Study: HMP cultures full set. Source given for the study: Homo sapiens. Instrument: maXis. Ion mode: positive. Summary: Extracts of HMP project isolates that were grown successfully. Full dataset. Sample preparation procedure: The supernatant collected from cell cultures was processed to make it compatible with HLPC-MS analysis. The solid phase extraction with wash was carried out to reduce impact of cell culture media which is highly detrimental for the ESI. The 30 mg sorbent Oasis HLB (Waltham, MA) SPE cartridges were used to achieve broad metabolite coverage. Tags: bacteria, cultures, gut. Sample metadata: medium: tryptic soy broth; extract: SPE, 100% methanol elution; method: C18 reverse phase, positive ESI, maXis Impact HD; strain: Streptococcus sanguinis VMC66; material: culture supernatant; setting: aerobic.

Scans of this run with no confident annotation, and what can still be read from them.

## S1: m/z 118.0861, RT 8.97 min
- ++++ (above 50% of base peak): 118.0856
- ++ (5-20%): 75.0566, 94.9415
Best ion formula, uncertain: C5H12NO2+. A better scan would help confirm this.

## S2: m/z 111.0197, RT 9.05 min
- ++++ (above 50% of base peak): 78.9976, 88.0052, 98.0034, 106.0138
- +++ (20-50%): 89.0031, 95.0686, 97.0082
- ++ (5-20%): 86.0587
Best ion formula, uncertain: C2H8O3P+. A better scan would help confirm this. Some main peaks are unassigned, so the spectrum may be mixed.

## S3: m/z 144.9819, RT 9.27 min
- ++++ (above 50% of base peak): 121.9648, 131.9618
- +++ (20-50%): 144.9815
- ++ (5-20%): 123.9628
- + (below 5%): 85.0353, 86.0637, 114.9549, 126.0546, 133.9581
Reads as inorganic or metal-containing ion.

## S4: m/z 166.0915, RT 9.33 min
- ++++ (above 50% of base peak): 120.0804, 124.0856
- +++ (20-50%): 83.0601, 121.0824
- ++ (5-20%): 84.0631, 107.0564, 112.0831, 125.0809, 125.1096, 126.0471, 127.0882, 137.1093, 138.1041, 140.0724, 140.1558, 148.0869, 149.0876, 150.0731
No annotation.

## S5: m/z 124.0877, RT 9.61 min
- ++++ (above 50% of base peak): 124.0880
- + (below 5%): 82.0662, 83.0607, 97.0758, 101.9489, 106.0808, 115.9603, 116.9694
Best ion formula, uncertain: C6H10N3+. A better scan would help confirm this.

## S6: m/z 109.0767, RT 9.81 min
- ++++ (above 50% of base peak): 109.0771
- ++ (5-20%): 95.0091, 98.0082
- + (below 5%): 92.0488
Ion formula C6H9N2+; adduct and structure open. A better scan would help confirm this.

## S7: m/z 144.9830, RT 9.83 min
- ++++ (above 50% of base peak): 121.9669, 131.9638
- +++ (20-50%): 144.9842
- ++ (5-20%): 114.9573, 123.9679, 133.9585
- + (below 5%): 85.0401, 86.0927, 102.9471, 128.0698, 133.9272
Reads as inorganic or metal-containing ion.

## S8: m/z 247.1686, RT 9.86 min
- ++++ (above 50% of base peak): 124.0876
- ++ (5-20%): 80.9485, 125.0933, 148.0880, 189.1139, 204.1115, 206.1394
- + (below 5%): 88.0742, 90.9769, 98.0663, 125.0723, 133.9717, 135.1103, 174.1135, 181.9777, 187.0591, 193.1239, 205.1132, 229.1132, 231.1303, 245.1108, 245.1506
Best ion formula, uncertain: C16H23O2+. A better scan would help confirm this.

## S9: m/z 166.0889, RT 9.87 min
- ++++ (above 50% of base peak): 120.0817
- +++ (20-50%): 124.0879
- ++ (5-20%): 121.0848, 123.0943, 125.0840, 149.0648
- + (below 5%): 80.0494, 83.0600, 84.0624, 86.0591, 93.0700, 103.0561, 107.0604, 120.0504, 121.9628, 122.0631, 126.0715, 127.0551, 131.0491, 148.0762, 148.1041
Best ion formula, uncertain: C6H16NO2S+. A better scan would help confirm this.

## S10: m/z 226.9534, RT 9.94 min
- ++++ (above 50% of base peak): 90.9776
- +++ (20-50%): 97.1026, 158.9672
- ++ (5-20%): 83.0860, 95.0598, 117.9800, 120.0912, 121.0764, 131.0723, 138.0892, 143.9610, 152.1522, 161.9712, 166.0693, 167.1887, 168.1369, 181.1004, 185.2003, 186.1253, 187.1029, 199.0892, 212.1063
Reads as salt cluster ion (C3HO4F3Na3+). A better scan would help confirm this.

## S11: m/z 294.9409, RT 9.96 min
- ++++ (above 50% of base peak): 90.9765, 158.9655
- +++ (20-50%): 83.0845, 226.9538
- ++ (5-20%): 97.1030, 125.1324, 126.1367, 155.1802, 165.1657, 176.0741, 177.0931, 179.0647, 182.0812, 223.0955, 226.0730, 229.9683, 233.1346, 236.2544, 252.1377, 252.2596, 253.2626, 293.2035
Fragments with one fitting formula: 83.0845 C6H11+.

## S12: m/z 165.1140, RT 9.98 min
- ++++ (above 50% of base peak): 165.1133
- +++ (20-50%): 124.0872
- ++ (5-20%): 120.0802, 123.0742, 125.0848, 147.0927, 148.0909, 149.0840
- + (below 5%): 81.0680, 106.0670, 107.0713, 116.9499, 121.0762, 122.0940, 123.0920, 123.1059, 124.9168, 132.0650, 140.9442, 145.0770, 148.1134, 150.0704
Ion formula C8H13N4+; adduct and structure open. A better scan would help confirm this.

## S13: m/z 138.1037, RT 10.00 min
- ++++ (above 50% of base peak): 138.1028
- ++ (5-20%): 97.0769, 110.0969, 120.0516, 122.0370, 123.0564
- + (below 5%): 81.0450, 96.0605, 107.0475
Best ion formula, uncertain: C7H12N3+. A better scan would help confirm this.

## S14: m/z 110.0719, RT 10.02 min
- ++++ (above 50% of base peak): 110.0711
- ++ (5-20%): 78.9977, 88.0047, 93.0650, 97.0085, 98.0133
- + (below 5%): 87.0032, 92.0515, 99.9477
Ion formula C5H8N3+; adduct and structure open. A better scan would help confirm this.
